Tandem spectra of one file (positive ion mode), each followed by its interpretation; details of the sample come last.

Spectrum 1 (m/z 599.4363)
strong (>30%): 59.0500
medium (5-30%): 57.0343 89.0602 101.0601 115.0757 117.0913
[M+H]+ of C30H62O11; a weak lead is CC(O)COC(C)COC(C)COC(C)COC(C)COCC(C)OCC(C)OCC(C)OCC(C)OCC(C)O or something close to it. Class: Organooxygen compounds. Retention 21.2 min.
Peaks: 57.0343 C3H5O+ | 59.0500 C3H7O+ | 89.0602 C4H9O2+ | 101.0601 C5H9O2+ | 115.0757 C6H11O2+ | 117.0913 C6H13O2+
Structure candidates for C30H62O11 [M+H]+, most likely first: PPG (10), CC(O)COC(C)COC(C)COC(C)COC(C)COC(C)COC(C)COC(C)COC(C)COC(C)CO (30%) | CC(O)COC(C)COC(C)COC(C)COC(C)COCC(C)OCC(C)OCC(C)OCC(C)OCC(C)O (13%) | not listed (57%)

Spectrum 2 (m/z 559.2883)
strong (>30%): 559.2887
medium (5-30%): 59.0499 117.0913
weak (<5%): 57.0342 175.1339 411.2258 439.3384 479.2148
By mass alone: 117.0913 C6H13O2+, 57.0342 C3H5O+. No formula scored well. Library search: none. Retention 21.1 min.

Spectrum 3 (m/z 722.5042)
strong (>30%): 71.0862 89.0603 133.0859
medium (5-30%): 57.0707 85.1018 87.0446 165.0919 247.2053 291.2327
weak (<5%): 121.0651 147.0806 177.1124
[M+NH4]+ of C37H68O12; a weak lead is CCCCCCCCCc1ccc(OCCOCCOCCOCCOCCOCCOCCOCCOCCOCCOCCO)cc1 or something close to it. Class: Phenol ethers. Retention 20.8 min.
Peaks: 57.0707 C4H9+ | 71.0862 C5H11+ | 85.1018 C6H13+ | 87.0446 C4H7O2+ | 89.0603 C4H9O2+ | 121.0651 C8H9O+ | 133.0859 C6H13O3+ | 147.0806 C10H11O+ | 165.0919 C10H13O2+ | 177.1124 C8H17O4+ | 291.2327 C19H31O2+
Structure candidates for C37H68O12 [M+NH4]+, most likely first: CCCCCCCCCc1ccc(OCCOCCOCCOCCOCCOCCOCCOCCOCCOCCOCCO)cc1 (37%) | CCCCCCC(C)(C)c1ccc(OCCOCCOCCOCCOCCOCCOCCOCCOCCOCCOCCO)cc1 (11%) | CCC(C)CCC(CC)c1ccc(OCCOCCOCCOCCOCCOCCOCCOCCOCCOCCOCCO)cc1 (6%) | not listed (46%)

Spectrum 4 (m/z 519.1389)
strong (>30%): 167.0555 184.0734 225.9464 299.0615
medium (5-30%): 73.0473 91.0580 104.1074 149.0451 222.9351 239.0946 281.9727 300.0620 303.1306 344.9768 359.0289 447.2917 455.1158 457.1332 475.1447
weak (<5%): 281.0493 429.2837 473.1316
Reads as siloxane background ion. Retention 21.2 min.

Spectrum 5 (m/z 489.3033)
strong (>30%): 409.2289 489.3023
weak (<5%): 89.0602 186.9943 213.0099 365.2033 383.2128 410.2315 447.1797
Ion formula C23H46NaO9+; adduct and structure open. Another ion of the same compound would help confirm this. Retention 21.2 min.

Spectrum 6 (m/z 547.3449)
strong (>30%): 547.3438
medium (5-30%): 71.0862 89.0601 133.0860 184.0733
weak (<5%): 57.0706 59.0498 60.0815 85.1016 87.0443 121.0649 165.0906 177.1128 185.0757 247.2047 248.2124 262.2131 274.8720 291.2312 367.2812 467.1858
By mass alone: 133.0860 C6H13O3+, 121.0649 C8H9O+, 89.0601 C4H9O2+, 87.0443 C4H7O2+, 85.1016 C6H13+, 71.0862 C5H11+. No formula scored well. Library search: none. Retention 21.0 min.

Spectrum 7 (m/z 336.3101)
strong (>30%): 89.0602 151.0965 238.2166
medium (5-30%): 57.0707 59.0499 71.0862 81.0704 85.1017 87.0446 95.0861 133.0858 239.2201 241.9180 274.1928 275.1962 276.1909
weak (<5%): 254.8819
Best ion formula, uncertain: C18H42NO4+. Retention 21.0 min.
Peaks: 57.0707 C4H9+ | 59.0499 C3H7O+ | 71.0862 C5H11+ | 81.0704 C6H9+ | 85.1017 C6H13+ | 87.0446 C4H7O2+ | 95.0861 C7H11+ | 151.0965 C6H15O4+ loss of C12H27N | 238.2166 C15H28NO+ loss of C3H14O3

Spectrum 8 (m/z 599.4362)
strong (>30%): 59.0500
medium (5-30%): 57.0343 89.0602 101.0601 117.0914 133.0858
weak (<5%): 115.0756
[M+H]+ of C30H62O11; a weak lead is CC(O)COC(C)COC(C)COC(C)COC(C)COCC(C)OCC(C)OCC(C)OCC(C)OCC(C)O or something close to it. Class: Organooxygen compounds. Retention 21.5 min.
Peaks: 57.0343 C3H5O+ | 59.0500 C3H7O+ | 89.0602 C4H9O2+ | 101.0601 C5H9O2+ | 115.0756 C6H11O2+ | 117.0914 C6H13O2+ | 133.0858 C6H13O3+
Structure candidates for C30H62O11 [M+H]+, most likely first: PPG (10), CC(O)COC(C)COC(C)COC(C)COC(C)COC(C)COC(C)COC(C)COC(C)COC(C)CO (30%) | CC(O)COC(C)COC(C)COC(C)COC(C)COCC(C)OCC(C)OCC(C)OCC(C)OCC(C)O (13%) | not listed (57%)

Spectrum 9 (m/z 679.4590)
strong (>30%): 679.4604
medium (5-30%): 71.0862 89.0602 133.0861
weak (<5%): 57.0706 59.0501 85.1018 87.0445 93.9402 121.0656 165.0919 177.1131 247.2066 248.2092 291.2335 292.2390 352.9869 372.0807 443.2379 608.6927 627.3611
Tentatively PPG (11), CC(O)COC(C)COC(C)COC(C)COC(C)COC(C)COC(C)COC(C)COC(C)COC(C)COC(C)CO (C33H68O12, [M+Na]+). Another ion of the same compound would help confirm this. Retention 21.3 min.
Peaks: 57.0706 C4H9+ | 59.0501 C3H7O+ | 71.0862 C5H11+ | 85.1018 C6H13+ | 87.0445 C4H7O2+ | 89.0602 C4H9O2+ | 121.0656 C8H9O+ | 133.0861 C6H13O3+ | 165.0919 C10H13O2+ | 177.1131 C8H17O4+ | 247.2066 C17H27O+ | 291.2335 C19H31O2+ | 679.4604 C33H68NaO12+ precursor

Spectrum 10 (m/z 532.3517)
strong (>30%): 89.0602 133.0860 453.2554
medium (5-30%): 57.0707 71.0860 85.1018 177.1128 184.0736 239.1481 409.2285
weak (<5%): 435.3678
Best ion formula, uncertain: C24H54NO9S+. The call may need more than this one scan. Retention 21.5 min.
Peaks: 57.0707 C4H9+ | 71.0860 C5H11+ | 85.1018 C6H13+ | 89.0602 C4H9O2+ | 133.0860 C6H13O3+ | 177.1128 C8H17O4+ | 184.0736 C9H12O4+• | 239.1481 C14H23OS+
Structure candidates for C24H50O9S [M+NH4]+, most likely first: CCCCCCCCCCCCCCOCCOCCOCCOCCOCCOS(=O)(=O)O (30%) | not listed (70%)

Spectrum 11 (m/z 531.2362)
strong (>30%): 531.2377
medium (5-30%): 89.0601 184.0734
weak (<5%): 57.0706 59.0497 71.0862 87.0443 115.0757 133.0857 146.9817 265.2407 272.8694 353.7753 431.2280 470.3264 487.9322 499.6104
By mass alone: 115.0757 C6H11O2+, 89.0601 C4H9O2+, 87.0443 C4H7O2+, 71.0862 C5H11+, 59.0497 C3H7O+. No formula scored well. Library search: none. Retention 20.8 min.

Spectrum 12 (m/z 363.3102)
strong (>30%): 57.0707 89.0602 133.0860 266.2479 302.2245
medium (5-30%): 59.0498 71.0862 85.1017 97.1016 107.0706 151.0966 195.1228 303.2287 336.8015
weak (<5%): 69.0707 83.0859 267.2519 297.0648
Likely 3,6,9,12-Tetraoxatetracosan-1-ol, CCCCCCCCCCCCOCCOCCOCCOCCO or a close isomer (C20H42O5, [M+H]+). Class: Organooxygen compounds. Retention 21.2 min.
Peaks: 57.0707 C4H9+ | 59.0498 C3H7O+ | 69.0707 C5H9+ | 71.0862 C5H11+ | 83.0859 C6H11+ | 85.1017 C6H13+ | 97.1016 C7H13+ | 107.0706 C4H11O3+ | 151.0966 C6H15O4+ | 195.1228 C8H19O5+ loss of C12H24
Structure candidates for C20H42O5 [M+H]+, most likely first: 3,6,9,12-Tetraoxatetracosan-1-ol, CCCCCCCCCCCCOCCOCCOCCOCCO (27%) | not listed (73%)

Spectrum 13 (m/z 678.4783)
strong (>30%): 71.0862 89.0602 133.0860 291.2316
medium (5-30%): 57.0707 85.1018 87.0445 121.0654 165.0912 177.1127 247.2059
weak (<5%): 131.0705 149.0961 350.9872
[M+NH4]+ of C35H64O11; a weak lead is CC(C)CCCCCCc1ccc(OCCOCCOCCOCCOCCOCCOCCOCCOCCOCCO)cc1 or something close to it. Class: Phenol ethers. Retention 20.9 min.
Peaks: 57.0707 C4H9+ | 71.0862 C5H11+ | 85.1018 C6H13+ | 87.0445 C4H7O2+ | 89.0602 C4H9O2+ | 121.0654 C8H9O+ | 131.0705 C6H11O3+ | 133.0860 C6H13O3+ | 149.0961 C10H13O+ | 165.0912 C10H13O2+ | 177.1127 C8H17O4+ | 247.2059 C17H27O+
Structure candidates for C35H64O11 [M+NH4]+, most likely first: CCCCCCCCCc1ccc(OCCOCCOCCOCCOCCOCCOCCOCCOCCOCCO)cc1 (29%) | CCCCCCC(C)(C)c1ccc(OCCOCCOCCOCCOCCOCCOCCOCCOCCOCCO)cc1 (14%) | CC(C)C(C)CC(C)(C)c1ccc(OCCOCCOCCOCCOCCOCCOCCOCCOCCOCCO)cc1 (6%) | CC(C)CCCCCCc1ccc(OCCOCCOCCOCCOCCOCCOCCOCCOCCOCCO)cc1 (3%) | not listed (48%)

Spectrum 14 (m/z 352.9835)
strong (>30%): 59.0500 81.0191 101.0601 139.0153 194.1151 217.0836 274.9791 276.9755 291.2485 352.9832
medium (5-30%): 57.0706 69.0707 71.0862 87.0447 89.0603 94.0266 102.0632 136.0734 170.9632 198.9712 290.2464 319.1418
By mass alone: 101.0601 C5H9O2+, 89.0603 C4H9O2+, 87.0447 C4H7O2+, 71.0862 C5H11+, 57.0706 C4H9+. No formula scored well. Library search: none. Retention 21.1 min.

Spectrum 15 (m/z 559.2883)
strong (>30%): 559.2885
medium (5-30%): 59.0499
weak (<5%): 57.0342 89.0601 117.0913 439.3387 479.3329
By mass alone: 117.0913 C6H13O2+, 89.0601 C4H9O2+. No formula scored well. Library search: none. Retention 21.7 min.

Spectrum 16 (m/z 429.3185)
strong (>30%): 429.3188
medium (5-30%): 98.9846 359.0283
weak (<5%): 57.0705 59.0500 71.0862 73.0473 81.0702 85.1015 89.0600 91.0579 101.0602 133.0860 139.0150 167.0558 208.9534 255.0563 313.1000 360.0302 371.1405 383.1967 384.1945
Ion formula C22H46NaO6+; adduct and structure open. Another ion of the same compound would help confirm this. Retention 21.2 min.

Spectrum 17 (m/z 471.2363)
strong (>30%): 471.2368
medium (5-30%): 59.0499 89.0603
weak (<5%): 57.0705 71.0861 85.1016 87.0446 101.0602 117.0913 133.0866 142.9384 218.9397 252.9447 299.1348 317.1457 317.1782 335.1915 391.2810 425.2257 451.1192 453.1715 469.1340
By mass alone: 133.0866 C6H13O3+, 117.0913 C6H13O2+, 101.0602 C5H9O2+, 89.0603 C4H9O2+, 87.0446 C4H7O2+, 85.1016 C6H13+, 71.0861 C5H11+, 57.0705 C4H9+. No formula scored well. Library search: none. Retention 21.5 min.

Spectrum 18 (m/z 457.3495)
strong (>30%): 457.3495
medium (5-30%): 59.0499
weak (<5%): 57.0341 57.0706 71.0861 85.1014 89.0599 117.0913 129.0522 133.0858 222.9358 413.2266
By mass alone: 117.0913 C6H13O2+, 89.0599 C4H9O2+, 85.1014 C6H13+, 71.0861 C5H11+, 57.0341 C3H5O+. No formula scored well. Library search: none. Retention 21.7 min.

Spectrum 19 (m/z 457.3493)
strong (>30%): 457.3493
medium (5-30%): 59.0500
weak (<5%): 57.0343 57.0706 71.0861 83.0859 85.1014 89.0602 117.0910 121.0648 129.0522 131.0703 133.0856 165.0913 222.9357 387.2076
By mass alone: 131.0703 C6H11O3+, 121.0648 C8H9O+, 117.0910 C6H13O2+, 89.0602 C4H9O2+, 85.1014 C6H13+, 83.0859 C6H11+, 71.0861 C5H11+. No formula scored well. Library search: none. Retention 21.1 min.

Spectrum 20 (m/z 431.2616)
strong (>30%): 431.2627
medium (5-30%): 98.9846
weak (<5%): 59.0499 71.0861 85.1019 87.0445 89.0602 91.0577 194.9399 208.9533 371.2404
Likely formula C20H40O8 ([M+Na]+, ion C20H40NaO8+). Class: Carboxylic acids and derivatives. Another ion of the same compound would help confirm this. Retention 21.6 min.
Peaks: 59.0499 C3H7O+ | 71.0861 C5H11+ | 85.1019 C6H13+ | 87.0445 C4H7O2+ | 89.0602 C4H9O2+ | 431.2627 C20H40NaO8+ precursor

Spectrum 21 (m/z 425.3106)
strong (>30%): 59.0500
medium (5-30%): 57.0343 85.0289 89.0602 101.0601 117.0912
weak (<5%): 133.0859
[M+H]+ of C21H44O8, probably PPG (7), CC(O)COC(C)COC(C)COC(C)COC(C)COC(C)COC(C)CO. Retention 21.5 min.
Peaks: 57.0343 C3H5O+ | 59.0500 C3H7O+ | 85.0289 C4H5O2+ | 89.0602 C4H9O2+ from *COC(C)CO | 101.0601 C5H9O2+ | 117.0912 C6H13O2+ | 133.0859 C6H13O3+
Structure candidates for C21H44O8 [M+H]+, most likely first: PPG (7), CC(O)COC(C)COC(C)COC(C)COC(C)COC(C)COC(C)CO (71%) | not listed (29%)

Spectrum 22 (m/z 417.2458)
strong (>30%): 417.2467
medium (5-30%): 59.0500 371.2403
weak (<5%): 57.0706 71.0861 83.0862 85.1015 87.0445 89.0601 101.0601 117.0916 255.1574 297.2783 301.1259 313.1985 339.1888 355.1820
By mass alone: 117.0916 C6H13O2+, 101.0601 C5H9O2+, 89.0601 C4H9O2+, 87.0445 C4H7O2+, 85.1015 C6H13+, 83.0862 C6H11+, 71.0861 C5H11+. No formula scored well. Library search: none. Retention 21.5 min.

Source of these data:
Organism: Bathymodiolus gladius
Acquired on: Q Exactive
Preparation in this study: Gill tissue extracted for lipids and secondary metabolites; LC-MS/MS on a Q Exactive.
Material: gill tissue
Data set: Bathymodiolus comp
Keywords: metabolomics
